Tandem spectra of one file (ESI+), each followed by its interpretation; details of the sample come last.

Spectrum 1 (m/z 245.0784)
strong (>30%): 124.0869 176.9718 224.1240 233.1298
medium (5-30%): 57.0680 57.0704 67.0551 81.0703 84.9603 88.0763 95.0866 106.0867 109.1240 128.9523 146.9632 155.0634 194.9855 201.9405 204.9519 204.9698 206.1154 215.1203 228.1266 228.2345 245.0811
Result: The ion is C12H14NaO4+. This ion alone may not settle the call. Some main peaks are unassigned, so the spectrum may be mixed. Eluted at 4.3 min.

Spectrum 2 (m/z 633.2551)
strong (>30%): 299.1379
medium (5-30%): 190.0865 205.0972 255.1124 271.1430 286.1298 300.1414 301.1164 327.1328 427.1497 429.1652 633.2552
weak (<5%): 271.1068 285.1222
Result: Tentative composition C33H37N4O9+. Eluted at 4.3 min.
Peak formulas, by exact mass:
633.2552 C33H37N4O9+ (precursor)
429.1652 C22H25N2O7+
427.1497 C22H23N2O7+
327.1328 C18H19N2O4+
299.1379 C17H19N2O3+
286.1298 C13H20NO6+
285.1222 C16H17N2O3+
271.1430 C16H19N2O2+
271.1068 C15H15N2O3+
255.1124 C15H15N2O2+
205.0972 C11H13N2O2+
190.0865 C11H12NO2+

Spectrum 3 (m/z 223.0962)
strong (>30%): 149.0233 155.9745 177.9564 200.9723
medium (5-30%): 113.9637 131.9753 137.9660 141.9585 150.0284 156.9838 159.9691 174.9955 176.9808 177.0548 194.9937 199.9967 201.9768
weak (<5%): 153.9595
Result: Diethyl phthalate, CCOC(=O)c1ccccc1C(=O)OCC; C12H14O4, [M+H]+. No standard was run. Some main peaks are unassigned, so the spectrum may be mixed. Eluted at 4.3 min.

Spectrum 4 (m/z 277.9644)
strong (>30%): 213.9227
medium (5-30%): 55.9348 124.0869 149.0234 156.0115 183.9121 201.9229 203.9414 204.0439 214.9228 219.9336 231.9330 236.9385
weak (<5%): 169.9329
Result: Reads as inorganic or metal-containing ion. Eluted at 4.2 min.

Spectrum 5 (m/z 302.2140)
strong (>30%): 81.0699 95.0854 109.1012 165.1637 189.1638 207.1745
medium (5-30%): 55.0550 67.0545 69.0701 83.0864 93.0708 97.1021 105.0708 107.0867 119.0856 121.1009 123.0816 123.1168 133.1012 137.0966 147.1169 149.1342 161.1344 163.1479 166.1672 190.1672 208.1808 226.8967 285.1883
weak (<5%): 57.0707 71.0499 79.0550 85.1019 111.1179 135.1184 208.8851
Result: Tentative composition C16H32NO2S+. Eluted at 4.3 min.
Peak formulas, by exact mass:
285.1883 C16H29O2S+ (NH3 lost)
207.1745 C14H23O+ (C2H9NOS lost)
189.1638 C14H21+
165.1637 C12H21+
163.1479 C12H19+
147.1169 C11H15+
137.0966 C9H13O+
133.1012 C10H13+
123.1168 C9H15+
123.0816 C8H11O+
121.1009 C9H13+
119.0856 C9H11+
111.1179 C8H15+
109.1012 C8H13+
107.0867 C8H11+
105.0708 C8H9+
97.1021 C7H13+
95.0854 C7H11+
93.0708 C7H9+
85.1019 C6H13+
83.0864 C6H11+
81.0699 C6H9+
79.0550 C6H7+
71.0499 C4H7O+
69.0701 C5H9+
67.0545 C5H7+
57.0707 C4H9+
55.0550 C4H7+

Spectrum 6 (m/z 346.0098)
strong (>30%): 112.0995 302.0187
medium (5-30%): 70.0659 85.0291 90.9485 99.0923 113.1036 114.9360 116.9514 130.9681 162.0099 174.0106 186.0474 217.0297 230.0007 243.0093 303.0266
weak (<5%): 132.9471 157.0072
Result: Probably not a sample metabolite as such: iron adduct ion, FeC10H14N2O8+. This scan alone may not settle the call. Eluted at 4.3 min.

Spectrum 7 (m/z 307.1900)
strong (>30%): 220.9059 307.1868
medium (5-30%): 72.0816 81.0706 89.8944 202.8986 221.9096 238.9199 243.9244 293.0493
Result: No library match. Formula: undetermined. By mass alone: 81.0706 C6H9+, 72.0816 C4H10N+. Eluted at 4.2 min.

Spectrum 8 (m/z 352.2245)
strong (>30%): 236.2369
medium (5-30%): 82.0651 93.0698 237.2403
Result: The ion is C16H35NO5P+. Eluted at 4.3 min.

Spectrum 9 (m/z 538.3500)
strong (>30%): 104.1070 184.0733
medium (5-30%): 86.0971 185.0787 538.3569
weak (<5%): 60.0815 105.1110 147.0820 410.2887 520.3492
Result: Likely the lipid LPC 18:1;O (C26H52NO8P, [M+H]+). Eluted at 4.3 min.
Peak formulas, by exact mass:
410.2887 C23H40NO5+
184.0733 C5H15NO4P+
104.1070 C5H14NO+
86.0971 C5H12N+
60.0815 C3H10N+

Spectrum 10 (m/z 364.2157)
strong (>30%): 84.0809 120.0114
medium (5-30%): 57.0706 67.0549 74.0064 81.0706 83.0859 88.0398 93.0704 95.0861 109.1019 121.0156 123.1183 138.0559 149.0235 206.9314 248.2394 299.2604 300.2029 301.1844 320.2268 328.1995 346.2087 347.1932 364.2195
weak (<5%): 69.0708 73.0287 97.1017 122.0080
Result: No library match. Candidate ion formulas, none certain: C17H34NO5S+ (67% of fragment height). By mass alone: 138.0559 C7H8NO2+, 109.1019 C8H13+, 95.0861 C7H11+, 93.0704 C7H9+, 88.0398 C3H6NO2+, 84.0809 C5H10N+, 83.0859 C6H11+, 81.0706 C6H9+, 67.0549 C5H7+, 57.0706 C4H9+. Eluted at 4.2 min.

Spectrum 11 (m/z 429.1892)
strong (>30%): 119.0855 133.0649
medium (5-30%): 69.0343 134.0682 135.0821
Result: Tentative composition C24H29O7+. Eluted at 4.3 min.
Peak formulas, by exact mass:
133.0649 C9H9O+
119.0855 C9H11+
69.0343 C4H5O+

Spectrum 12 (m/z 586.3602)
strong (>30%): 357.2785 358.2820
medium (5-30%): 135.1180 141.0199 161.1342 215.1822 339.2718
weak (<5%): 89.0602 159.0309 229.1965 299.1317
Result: Tentatively chenodeoxycholoyl-24-O-(beta-glucuronate), CC(CCC(=O)OC1OC(C(=O)O)C(O)C(O)C1O)C1CCC2C3C(O)CC4CC(O)CCC4(C)C3CCC12C or a related isomer (C30H48O10, [M+NH4]+). Likely class: Steroids and steroid derivatives. Eluted at 4.3 min.
Chance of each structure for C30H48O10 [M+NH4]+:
0.24 chenodeoxycholoyl-24-O-(beta-glucuronate), CC(CCC(=O)OC1OC(C(=O)O)C(O)C(O)C1O)C1CCC2C3C(O)CC4CC(O)CCC4(C)C3CCC12C
0.09 hyodeoxycholate 6-O-(beta-glucuronate), CC(CCC(=O)O)C1CCC2C3CC(OC4OC(C(=O)O)C(O)C(O)C4O)C4CC(O)CCC4(C)C3CCC12C
0.07 CC(CCC(=O)O)C1CCC2C3C(O)CC4CC(OC5OC(C(=O)O)C(O)C(O)C5O)CCC4(C)C3CCC12C
0.05 deoxycholic acid 3-glucuronide, CC(CCC(=O)O)C1CCC2C3CCC4CC(OC5OC(C(=O)O)C(O)C(O)C5O)CCC4(C)C3CC(O)C12C
0.04 deoxycholoyl-24-O-(beta-glucuronate), CC(CCC(=O)OC1OC(C(=O)O)C(O)C(O)C1O)C1CCC2C3CCC4CC(O)CCC4(C)C3CC(O)C12C
0.51 other
Peak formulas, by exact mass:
357.2785 C24H37O2+
299.1317 C11H23O9+
229.1965 C17H25+
135.1180 C10H15+
89.0602 C4H9O2+

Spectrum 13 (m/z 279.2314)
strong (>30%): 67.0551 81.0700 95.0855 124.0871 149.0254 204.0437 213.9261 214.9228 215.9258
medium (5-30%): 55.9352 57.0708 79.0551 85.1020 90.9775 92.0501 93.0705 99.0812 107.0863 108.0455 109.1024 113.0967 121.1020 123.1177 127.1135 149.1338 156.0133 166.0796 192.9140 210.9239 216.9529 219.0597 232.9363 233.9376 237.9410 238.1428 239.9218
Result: Tentative composition C18H31O2+. Some main peaks are unassigned, so the spectrum may be mixed. Eluted at 4.3 min.

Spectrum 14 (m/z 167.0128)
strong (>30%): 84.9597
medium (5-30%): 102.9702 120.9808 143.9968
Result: Reads as inorganic or metal-containing ion. Eluted at 4.3 min.

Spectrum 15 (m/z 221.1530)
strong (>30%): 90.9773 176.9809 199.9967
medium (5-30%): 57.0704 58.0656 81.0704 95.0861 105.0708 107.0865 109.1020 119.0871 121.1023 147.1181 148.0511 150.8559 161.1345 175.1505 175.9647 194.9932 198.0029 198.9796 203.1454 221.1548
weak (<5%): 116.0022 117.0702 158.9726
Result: The ion is C14H21O2+. Some main peaks are unassigned, so the spectrum may be mixed. Eluted at 4.2 min.

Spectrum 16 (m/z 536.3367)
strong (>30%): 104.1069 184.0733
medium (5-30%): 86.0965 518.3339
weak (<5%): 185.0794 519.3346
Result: Tentatively the lipid LPC 18:2;O (C26H50NO8P, [M+H]+). Eluted at 4.3 min.
Peak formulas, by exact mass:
184.0733 C5H15NO4P+
104.1069 C5H14NO+
86.0965 C5H12N+

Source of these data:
Organism or sample type: Homo sapiens
Acquired on: Q Exactive
Preparation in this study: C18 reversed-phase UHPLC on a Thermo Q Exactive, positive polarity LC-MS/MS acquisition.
Material: blood plasma
Method: C18 RP-UHPLC, positive mode, Q Exactive
Data set: ONR HumanStudy
Repository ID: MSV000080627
